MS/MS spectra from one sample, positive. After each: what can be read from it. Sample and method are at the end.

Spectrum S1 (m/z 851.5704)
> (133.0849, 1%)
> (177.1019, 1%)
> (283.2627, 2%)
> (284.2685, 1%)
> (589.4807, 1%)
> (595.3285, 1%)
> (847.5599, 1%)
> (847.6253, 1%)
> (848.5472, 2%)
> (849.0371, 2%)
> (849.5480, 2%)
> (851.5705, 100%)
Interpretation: Tentative composition C42H84NaO15+. This ion alone may not settle the call. Retention time: 7.3 min.

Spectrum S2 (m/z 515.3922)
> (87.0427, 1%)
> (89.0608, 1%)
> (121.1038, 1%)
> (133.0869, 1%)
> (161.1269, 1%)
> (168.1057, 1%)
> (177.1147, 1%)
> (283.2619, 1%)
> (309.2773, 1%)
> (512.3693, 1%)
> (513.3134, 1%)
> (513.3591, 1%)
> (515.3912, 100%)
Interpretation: Tentative composition C27H56NaO7+. This scan alone may not settle the call. Retention time: 7.3 min.

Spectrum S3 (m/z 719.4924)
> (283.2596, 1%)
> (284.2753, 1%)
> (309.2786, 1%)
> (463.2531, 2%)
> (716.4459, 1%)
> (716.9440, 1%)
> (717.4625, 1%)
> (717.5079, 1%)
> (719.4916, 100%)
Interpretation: Tentative composition C36H72NaO12+. This scan alone may not settle the call. Retention time: 7.3 min.

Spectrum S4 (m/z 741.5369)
> (89.0597, 3%)
> (133.0856, 8%) (C6H13O3+)
> (177.1106, 7%)
> (283.2628, 100%) (C18H35O2+)
> (284.2663, 15%)
> (285.2727, 5%)
> (415.3416, 3%)
> (483.3653, 3%)
> (737.5272, 3%)
> (738.4681, 3%)
> (738.9635, 2%)
> (741.5350, 16%) (C38H77O13+ precursor)
Interpretation: [M+H]+ of C38H76O13; a weak lead is CCCCCCCCCCCCCCCC(=O)OCCOCCOCCOCCOCCOCCOCCOCCOCCOCCOCCO or something close to it. Estimated probability 0.66. Retention time: 7.3 min.
Ranked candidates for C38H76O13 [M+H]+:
  CCCCCCCCCCCCCCCC(=O)OCCOCCOCCOCCOCCOCCOCCOCCOCCOCCOCCO (66%)
  something else (34%)

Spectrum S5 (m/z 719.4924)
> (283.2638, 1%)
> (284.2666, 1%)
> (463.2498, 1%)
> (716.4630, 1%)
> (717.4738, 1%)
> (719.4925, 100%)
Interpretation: Tentative composition C36H72NaO12+. This scan alone may not settle the call. Retention time: 7.3 min.

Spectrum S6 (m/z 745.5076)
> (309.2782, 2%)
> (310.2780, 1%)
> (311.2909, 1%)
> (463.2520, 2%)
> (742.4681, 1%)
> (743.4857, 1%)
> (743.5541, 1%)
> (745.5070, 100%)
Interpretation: Composition C38H74NaO12+; not identified further. This scan alone may not settle the call. Retention time: 7.4 min.

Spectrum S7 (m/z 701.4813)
> (215.1276, 1%) (C11H19O4+)
> (309.2792, 2%) (C20H37O2+)
> (310.2825, 1%)
> (311.2939, 1%) (C20H39O2+)
> (419.2252, 1%) (C18H36NaO9+)
> (698.5329, 1%)
> (699.4510, 1%)
> (701.4821, 100%) (C36H70NaO11+ precursor)
Interpretation: [M+Na]+ of C36H70O11; a weak lead is CCCCCCCCC=CCCCCCCCC(=O)OCCOCCOCCOCCOCCOCCOCCOCCOCCO or something close to it. Estimated probability 0.64. Retention time: 7.5 min.
Ranked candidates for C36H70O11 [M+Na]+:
  CCCCCCCCC=CCCCCCCCC(=O)OCCOCCOCCOCCOCCOCCOCCOCCOCCO (64%)
  something else (36%)

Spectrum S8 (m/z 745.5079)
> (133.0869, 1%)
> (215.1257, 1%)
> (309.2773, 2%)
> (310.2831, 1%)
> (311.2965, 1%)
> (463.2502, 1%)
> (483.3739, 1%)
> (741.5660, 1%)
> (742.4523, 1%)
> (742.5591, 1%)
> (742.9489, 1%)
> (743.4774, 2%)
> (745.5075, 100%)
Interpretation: Tentative composition C38H74NaO12+. This scan alone may not settle the call. Retention time: 7.5 min.

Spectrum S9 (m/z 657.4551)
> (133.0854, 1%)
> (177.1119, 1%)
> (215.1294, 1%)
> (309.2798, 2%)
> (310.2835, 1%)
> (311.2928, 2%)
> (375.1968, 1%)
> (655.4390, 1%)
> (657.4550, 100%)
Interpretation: [M+Na]+ of C34H66O10; a weak lead is CCCCCCCCC=CCCCCCCCC(=O)OCCOCCOCCOCCOCCOCCOCCOCCO or something close to it. Retention time: 7.5 min.

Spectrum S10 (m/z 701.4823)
> (89.0610, 1%)
> (309.2789, 2%) (C20H37O2+)
> (310.2816, 1%)
> (311.2921, 1%)
> (419.2270, 2%) (C20H35O9+)
> (698.5350, 1%)
> (699.4590, 1%)
> (701.4819, 100%) (C36H70NaO11+ precursor)
Interpretation: [M+Na]+ of C36H70O11; a weak lead is CCCCCCCCC=CCCCCCCCC(=O)OCCOCCOCCOCCOCCOCCOCCOCCOCCO or something close to it. Estimated probability 0.63. Retention time: 7.5 min.
Ranked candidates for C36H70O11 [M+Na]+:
  CCCCCCCCC=CCCCCCCCC(=O)OCCOCCOCCOCCOCCOCCOCCOCCOCCO (63%)
  something else (37%)

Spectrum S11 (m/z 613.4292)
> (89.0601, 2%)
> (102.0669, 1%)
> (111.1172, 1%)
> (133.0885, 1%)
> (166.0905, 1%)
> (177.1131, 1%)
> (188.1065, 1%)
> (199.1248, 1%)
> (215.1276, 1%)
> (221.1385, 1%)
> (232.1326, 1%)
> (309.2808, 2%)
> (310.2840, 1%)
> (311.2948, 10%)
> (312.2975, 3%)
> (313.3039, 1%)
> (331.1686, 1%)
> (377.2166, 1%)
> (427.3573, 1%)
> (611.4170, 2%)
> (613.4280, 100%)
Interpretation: Composition C32H62NaO9+; not identified further. This scan alone may not settle the call. Retention time: 7.5 min.

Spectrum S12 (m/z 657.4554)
> (89.0607, 1%)
> (309.2784, 1%) (C20H37O2+)
> (310.2840, 1%)
> (311.2934, 1%) (C20H39O2+)
> (375.1978, 1%) (C16H32NaO8+)
> (655.4486, 1%)
> (657.4551, 100%)
Interpretation: [M+Na]+ of C34H66O10; a weak lead is CCCCCCCCC=CCCCCCCCC(=O)OCCOCCOCCOCCOCCOCCOCCOCCO or something close to it. Likely class: Fatty Acyls. Estimated probability 0.58. Retention time: 7.5 min.
Ranked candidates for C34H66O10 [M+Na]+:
  CCCCCCCCC=CCCCCCCCC(=O)OCCOCCOCCOCCOCCOCCOCCOCCO (58%)
  something else (42%)

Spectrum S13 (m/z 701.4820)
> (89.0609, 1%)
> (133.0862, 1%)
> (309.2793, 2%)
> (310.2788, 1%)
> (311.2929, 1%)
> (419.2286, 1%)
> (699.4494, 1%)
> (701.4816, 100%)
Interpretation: [M+Na]+ of C36H70O11; a weak lead is CCCCCCCCC=CCCCCCCCC(=O)OCCOCCOCCOCCOCCOCCOCCOCCOCCO or something close to it. Retention time: 7.5 min.

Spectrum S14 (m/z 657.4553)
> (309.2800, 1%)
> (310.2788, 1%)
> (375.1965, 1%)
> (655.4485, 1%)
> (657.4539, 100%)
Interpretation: Composition C34H66NaO10+; not identified further. This scan alone may not settle the call. Retention time: 7.5 min.

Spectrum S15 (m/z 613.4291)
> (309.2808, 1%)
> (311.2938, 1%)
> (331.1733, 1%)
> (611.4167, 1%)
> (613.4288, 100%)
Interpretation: Tentative composition C32H62NaO9+. This scan alone may not settle the call. Retention time: 7.5 min.

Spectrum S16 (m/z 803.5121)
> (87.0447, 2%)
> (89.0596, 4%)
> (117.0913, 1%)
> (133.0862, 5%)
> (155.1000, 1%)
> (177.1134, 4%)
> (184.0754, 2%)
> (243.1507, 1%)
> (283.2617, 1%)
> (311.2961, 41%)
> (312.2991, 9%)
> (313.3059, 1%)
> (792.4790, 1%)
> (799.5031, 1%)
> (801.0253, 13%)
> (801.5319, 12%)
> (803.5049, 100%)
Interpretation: Fragments with one fitting formula: 133.0862 C6H13O3+, 89.0596 C4H9O2+. Formula: undetermined. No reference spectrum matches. Retention time: 7.5 min.

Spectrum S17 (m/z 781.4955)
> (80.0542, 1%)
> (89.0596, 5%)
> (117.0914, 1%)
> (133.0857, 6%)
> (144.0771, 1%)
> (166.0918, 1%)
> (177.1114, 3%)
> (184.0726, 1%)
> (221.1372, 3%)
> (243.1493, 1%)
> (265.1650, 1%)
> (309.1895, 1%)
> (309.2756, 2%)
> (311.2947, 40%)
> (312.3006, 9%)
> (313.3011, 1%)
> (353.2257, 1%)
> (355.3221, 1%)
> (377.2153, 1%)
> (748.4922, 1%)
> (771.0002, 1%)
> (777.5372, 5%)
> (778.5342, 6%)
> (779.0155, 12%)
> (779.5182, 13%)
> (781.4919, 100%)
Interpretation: Fragments with one fitting formula: 133.0857 C6H13O3+, 89.0596 C4H9O2+. Commonly read as 133.0857 (polyethylene glycol unit), though other structures fit. Formula: undetermined. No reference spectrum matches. Retention time: 7.6 min.

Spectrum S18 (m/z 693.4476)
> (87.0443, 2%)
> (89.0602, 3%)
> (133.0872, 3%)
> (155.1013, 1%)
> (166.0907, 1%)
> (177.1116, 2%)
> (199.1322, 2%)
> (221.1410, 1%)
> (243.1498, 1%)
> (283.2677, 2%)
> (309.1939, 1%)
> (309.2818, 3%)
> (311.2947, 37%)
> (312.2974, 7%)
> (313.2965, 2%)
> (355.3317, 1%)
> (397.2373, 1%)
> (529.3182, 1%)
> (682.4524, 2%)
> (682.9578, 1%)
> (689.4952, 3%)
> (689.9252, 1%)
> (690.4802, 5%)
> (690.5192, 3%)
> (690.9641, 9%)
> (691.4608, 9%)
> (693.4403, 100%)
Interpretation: Fragments with one fitting formula: 89.0602 C4H9O2+, 87.0443 C4H7O2+. Tentative formulas, best first: C41H61N2O7+ (40% of fragment height). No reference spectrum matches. Retention time: 7.6 min.

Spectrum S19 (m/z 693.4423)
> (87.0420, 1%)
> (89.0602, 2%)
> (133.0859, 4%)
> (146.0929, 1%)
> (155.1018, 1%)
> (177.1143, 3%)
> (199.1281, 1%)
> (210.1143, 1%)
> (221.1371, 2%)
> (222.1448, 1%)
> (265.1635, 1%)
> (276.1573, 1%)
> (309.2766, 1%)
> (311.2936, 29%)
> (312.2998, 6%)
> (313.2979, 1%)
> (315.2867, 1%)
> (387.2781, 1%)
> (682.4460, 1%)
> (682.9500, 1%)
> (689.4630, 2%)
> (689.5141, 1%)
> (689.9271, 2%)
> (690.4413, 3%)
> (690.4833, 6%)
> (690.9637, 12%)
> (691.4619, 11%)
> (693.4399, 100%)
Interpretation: Fragments with one fitting formula: 133.0859 C6H13O3+, 89.0602 C4H9O2+. Formula: undetermined. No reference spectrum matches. Retention time: 7.6 min.
